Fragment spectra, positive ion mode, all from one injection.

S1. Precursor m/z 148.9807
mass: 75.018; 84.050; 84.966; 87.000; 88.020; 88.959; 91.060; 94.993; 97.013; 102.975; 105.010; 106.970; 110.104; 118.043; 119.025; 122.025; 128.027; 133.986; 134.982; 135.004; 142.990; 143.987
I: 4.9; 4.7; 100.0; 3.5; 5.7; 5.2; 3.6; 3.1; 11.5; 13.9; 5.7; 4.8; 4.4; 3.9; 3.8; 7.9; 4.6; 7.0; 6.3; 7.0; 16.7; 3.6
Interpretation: Reads as inorganic or metal-containing ion. A better scan would help confirm this. RT = 1.7 min

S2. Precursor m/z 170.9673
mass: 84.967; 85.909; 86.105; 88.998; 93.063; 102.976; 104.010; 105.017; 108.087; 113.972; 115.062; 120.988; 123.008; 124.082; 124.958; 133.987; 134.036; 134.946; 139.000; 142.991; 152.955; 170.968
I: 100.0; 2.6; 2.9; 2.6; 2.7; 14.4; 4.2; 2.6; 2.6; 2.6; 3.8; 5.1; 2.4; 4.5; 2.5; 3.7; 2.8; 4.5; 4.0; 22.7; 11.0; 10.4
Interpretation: Reads as inorganic or metal-containing ion. RT = 1.7 min

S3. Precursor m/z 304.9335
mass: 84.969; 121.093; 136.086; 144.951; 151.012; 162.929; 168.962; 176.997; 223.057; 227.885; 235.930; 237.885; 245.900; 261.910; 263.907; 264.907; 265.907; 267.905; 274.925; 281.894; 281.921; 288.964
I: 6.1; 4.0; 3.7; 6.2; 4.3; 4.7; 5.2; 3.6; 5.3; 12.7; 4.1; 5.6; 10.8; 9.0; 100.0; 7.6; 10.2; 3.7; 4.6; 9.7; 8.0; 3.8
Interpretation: Reads as inorganic or metal-containing ion. A better scan would help confirm this. RT = 1.7 min

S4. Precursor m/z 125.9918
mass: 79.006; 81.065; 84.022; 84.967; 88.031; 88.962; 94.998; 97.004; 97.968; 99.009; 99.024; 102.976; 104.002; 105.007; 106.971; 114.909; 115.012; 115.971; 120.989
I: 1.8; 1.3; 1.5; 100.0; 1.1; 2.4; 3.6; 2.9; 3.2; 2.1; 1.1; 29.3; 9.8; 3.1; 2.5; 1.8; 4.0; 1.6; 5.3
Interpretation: Reads as inorganic or metal-containing ion. RT = 1.7 min

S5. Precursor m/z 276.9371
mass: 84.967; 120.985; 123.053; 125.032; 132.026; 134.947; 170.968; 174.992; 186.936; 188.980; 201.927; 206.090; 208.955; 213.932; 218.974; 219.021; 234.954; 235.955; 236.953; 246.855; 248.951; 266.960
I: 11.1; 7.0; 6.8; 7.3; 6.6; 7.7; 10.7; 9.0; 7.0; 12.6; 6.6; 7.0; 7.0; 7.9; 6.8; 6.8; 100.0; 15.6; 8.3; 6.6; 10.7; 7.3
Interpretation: Reads as inorganic or metal-containing ion. A better scan would help confirm this. RT = 1.8 min

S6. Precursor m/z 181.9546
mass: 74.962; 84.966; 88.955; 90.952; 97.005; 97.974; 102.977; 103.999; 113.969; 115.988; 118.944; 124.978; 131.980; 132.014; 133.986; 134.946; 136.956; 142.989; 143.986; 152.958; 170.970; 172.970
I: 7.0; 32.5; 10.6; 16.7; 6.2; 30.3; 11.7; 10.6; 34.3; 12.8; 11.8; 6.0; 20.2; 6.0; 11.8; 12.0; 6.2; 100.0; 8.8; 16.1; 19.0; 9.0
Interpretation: Reads as inorganic or metal-containing ion. RT = 1.8 min

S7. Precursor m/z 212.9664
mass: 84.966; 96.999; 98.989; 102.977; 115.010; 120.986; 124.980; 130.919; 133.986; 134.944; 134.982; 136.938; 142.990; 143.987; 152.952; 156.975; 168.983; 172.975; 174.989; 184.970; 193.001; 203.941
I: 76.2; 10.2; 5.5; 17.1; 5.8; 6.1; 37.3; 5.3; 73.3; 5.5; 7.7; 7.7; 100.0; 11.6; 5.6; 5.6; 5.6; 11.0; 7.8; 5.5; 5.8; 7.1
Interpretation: Reads as inorganic or metal-containing ion. RT = 1.8 min

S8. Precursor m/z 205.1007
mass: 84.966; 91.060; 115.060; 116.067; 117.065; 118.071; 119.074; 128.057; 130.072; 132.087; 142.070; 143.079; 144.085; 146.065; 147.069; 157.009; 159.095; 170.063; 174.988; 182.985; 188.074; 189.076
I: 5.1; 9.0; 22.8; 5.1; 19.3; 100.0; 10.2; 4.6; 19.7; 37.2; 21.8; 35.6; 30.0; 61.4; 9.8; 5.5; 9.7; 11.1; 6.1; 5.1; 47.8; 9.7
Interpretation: Precursor loses NH3 to 188.074. RT = 1.8 min

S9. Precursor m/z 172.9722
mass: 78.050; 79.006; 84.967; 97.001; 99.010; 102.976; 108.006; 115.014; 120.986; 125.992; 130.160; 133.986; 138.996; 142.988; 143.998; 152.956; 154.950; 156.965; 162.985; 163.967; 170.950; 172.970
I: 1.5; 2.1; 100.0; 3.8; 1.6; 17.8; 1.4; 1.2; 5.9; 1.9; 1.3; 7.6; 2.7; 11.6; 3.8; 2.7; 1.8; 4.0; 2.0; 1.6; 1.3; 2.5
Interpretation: Reads as inorganic or metal-containing ion. RT = 1.9 min

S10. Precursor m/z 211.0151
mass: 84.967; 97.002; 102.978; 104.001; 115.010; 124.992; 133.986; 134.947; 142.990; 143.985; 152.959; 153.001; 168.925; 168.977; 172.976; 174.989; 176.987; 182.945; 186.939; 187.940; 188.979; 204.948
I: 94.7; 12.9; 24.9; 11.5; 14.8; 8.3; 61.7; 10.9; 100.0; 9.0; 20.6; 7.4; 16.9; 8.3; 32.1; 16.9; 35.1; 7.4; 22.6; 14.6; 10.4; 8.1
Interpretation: Reads as inorganic or metal-containing ion. RT = 1.9 min

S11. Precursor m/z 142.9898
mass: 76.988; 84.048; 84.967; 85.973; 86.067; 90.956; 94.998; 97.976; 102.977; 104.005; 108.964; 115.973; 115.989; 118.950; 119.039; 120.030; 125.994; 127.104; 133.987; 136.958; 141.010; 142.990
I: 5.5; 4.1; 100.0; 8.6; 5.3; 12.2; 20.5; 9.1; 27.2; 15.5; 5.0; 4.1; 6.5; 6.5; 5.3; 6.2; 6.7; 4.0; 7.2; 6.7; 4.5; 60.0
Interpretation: Reads as inorganic or metal-containing ion. RT = 1.9 min

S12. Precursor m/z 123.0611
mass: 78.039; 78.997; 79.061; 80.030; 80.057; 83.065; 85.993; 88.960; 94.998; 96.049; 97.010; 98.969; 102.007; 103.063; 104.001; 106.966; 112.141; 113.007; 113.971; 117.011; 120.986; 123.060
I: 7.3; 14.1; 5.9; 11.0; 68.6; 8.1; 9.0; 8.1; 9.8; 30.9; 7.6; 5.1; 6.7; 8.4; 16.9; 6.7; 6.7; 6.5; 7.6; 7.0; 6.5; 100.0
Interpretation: Precursor loses CH3NO to 78.039. RT = 2.0 min

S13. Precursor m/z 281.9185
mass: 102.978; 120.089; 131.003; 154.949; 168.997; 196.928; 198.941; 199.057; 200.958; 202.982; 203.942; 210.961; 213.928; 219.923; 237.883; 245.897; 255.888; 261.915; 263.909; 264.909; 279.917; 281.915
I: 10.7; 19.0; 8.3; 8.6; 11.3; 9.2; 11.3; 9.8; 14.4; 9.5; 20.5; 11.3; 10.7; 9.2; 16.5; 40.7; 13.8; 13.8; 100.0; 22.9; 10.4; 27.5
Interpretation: Precursor loses H2O to 263.909, HF to 261.915, 2 H2O to 245.897. RT = 2.0 min

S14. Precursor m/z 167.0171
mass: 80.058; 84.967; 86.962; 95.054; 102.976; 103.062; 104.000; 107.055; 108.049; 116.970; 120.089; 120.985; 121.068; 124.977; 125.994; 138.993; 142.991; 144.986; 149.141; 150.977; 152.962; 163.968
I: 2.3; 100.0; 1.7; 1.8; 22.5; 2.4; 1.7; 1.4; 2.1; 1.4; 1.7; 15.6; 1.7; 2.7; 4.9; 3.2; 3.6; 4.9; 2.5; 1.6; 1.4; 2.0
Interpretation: Reads as inorganic or metal-containing ion. RT = 2.0 min

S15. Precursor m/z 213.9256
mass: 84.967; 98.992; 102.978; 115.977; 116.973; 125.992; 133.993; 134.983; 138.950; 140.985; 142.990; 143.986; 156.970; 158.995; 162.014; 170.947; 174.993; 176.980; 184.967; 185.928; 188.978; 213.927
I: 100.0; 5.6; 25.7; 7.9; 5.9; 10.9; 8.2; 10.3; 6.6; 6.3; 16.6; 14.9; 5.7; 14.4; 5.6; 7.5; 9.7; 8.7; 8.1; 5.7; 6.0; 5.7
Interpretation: Reads as inorganic or metal-containing ion. A better scan would help confirm this. RT = 2.1 min

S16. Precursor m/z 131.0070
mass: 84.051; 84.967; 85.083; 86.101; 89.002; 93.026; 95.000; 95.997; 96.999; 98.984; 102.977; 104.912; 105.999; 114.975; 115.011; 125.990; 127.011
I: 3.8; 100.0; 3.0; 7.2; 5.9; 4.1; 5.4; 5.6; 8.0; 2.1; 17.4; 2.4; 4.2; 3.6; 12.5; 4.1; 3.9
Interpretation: Reads as inorganic or metal-containing ion. A better scan would help confirm this. RT = 2.1 min

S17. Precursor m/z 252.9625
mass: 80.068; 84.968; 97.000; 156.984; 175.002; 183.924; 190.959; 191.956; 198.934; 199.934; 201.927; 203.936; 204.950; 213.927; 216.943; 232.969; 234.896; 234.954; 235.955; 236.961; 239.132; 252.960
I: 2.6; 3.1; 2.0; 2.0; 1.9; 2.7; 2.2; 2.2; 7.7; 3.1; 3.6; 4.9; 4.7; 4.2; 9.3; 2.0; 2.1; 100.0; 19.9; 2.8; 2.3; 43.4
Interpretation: Reads as inorganic or metal-containing ion. RT = 2.1 min

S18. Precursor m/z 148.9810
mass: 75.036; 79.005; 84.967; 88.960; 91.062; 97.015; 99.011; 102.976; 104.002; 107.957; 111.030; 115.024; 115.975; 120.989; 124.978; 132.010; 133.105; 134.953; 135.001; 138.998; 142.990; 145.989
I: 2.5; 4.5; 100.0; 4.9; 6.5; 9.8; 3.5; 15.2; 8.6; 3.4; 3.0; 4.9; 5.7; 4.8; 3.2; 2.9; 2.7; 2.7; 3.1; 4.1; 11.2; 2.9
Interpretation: Reads as inorganic or metal-containing ion. A better scan would help confirm this. RT = 2.1 min

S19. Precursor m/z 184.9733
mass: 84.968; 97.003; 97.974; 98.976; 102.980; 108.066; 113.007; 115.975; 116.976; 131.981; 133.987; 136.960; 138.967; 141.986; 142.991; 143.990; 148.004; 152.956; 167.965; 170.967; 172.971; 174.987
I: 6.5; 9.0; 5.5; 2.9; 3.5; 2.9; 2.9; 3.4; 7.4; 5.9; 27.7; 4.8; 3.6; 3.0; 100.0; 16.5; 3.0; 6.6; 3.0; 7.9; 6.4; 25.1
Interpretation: Reads as inorganic or metal-containing ion. RT = 2.2 min

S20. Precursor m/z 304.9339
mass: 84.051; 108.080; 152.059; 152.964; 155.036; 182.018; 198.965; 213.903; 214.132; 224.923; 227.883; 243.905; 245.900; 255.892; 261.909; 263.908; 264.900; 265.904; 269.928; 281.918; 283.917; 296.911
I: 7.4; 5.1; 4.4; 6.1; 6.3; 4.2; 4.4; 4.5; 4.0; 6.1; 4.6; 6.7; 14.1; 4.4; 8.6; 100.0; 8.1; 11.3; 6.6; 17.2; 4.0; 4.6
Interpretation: Reads as inorganic or metal-containing ion. A better scan would help confirm this. RT = 2.2 min

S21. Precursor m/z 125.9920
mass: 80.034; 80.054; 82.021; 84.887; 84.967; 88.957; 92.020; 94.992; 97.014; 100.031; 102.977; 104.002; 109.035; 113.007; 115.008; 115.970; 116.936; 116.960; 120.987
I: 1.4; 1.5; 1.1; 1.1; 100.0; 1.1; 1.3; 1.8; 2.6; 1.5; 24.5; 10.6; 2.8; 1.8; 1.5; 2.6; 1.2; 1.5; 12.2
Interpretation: Reads as inorganic or metal-containing ion. RT = 2.2 min

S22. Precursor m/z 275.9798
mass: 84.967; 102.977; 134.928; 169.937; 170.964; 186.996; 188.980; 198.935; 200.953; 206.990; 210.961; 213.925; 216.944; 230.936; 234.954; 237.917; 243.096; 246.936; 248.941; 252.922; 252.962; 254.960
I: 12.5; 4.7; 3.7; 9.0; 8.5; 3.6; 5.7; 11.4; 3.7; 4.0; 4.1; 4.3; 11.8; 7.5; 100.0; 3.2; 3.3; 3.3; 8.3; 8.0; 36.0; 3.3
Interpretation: Reads as inorganic or metal-containing ion. A better scan would help confirm this. RT = 2.2 min

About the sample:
Organism: Mus musculus
Acquired on: impact
Time: 8 weeks post-infection
Treatment: uninfected control
Extract: aqueous (50% methanol)
Material: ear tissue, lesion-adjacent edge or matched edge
Title: Leishmania major ear infection Apr 2017
Keywords: cutaneous leishmaniasis, ear
Accession: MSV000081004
